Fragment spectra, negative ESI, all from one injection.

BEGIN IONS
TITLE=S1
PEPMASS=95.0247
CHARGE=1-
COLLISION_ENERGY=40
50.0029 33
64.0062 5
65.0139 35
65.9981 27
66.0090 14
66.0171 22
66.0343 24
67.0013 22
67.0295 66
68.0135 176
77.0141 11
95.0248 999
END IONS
Neutral losses: HCN to 68.0135, CO to 67.0295, CH2O to 65.0139, CH3NO to 50.0029. tR 17.0 min.

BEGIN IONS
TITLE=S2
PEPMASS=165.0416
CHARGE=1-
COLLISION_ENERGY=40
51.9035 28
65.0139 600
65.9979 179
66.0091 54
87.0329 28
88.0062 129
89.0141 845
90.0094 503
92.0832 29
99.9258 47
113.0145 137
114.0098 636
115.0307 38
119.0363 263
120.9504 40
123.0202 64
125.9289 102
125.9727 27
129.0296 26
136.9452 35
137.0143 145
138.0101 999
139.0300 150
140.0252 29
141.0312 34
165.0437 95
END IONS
Ion formula probably C6H5N4O2-. tR 17.0 min.
Peak assignments: 65.0139: C3HN2-; 65.9979: C3NO-; 90.0094: C4N3-; 119.0363: C5H3N4-; 123.0202: C5H3N2O2-; 165.0437: C6H5N4O2- (precursor)

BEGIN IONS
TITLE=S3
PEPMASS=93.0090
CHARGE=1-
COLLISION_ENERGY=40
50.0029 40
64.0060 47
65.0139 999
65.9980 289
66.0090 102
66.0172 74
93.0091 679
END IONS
Neutral losses: HCN to 65.9980, CO to 65.0139. tR 17.0 min.

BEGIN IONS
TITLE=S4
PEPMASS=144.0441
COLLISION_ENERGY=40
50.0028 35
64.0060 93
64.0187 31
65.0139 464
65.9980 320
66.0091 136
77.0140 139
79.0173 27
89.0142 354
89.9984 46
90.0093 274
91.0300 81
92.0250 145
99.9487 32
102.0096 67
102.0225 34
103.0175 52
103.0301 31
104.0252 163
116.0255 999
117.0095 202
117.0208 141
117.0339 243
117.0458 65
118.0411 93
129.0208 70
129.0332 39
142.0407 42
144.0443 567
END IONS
Neutral losses: HCN to 117.0339, C6H6 to 65.9980. tR 17.1 min.

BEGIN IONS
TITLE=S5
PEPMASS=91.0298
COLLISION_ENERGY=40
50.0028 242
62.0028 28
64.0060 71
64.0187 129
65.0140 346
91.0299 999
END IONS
Ion formula probably C5H3N2-. tR 17.1 min.
Chance of each structure for C5H4N2 [M-H]-: Pyrrole-2-carbonitrile, N#Cc1ccc[nH]1 0.10; cyclopropane-1,1-dicarbonitrile, N#CC1(C#N)CC1 0.04; 2-ethylidenepropanedinitrile, CC=C(C#N)C#N 0.04; other 0.82
Peak assignments: 50.0028: C3N-; 62.0028: C4N-; 64.0060: C3N2-•; 64.0187: C4H2N-; 65.0140: C3HN2-; 91.0299: C5H3N2- (precursor)

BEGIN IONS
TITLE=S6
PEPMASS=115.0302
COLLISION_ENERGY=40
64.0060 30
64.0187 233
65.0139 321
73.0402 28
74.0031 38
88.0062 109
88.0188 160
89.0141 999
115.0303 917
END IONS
Likely formula C7H4N2 ([M-H]-, ion C7H3N2-). tR 17.1 min.
Peak assignments: 65.0139: C3HN2-; 115.0303: C7H3N2- (precursor)

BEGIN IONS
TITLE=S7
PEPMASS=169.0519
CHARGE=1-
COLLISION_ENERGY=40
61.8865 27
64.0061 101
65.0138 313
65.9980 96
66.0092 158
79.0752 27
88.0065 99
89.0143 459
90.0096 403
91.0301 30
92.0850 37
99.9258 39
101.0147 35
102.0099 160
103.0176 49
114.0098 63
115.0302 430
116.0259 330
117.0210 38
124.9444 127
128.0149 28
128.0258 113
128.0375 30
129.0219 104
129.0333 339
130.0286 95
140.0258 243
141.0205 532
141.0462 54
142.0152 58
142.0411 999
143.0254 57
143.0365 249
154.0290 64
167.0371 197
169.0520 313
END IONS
Ion formula probably C9H5N4-. tR 17.1 min.
Peak assignments: 64.0061: C3N2-•; 65.0138: C3HN2-; 90.0096: C4N3-; 169.0520: C9H5N4- (precursor)

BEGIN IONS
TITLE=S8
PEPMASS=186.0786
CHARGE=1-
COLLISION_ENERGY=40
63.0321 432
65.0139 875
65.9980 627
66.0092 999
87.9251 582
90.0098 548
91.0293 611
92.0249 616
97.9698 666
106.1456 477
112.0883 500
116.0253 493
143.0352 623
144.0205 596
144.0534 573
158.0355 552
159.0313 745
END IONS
Likely formula C9H9N5 ([M-H]-, ion C9H8N5-). Much of the strong signal is not assigned to this ion. The spectrum may be mixed. tR 17.1 min.

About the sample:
Sample origin: Canis lupus familiaris
Instrument: Thermo Q Exactive Orbitrap
Material: serum
This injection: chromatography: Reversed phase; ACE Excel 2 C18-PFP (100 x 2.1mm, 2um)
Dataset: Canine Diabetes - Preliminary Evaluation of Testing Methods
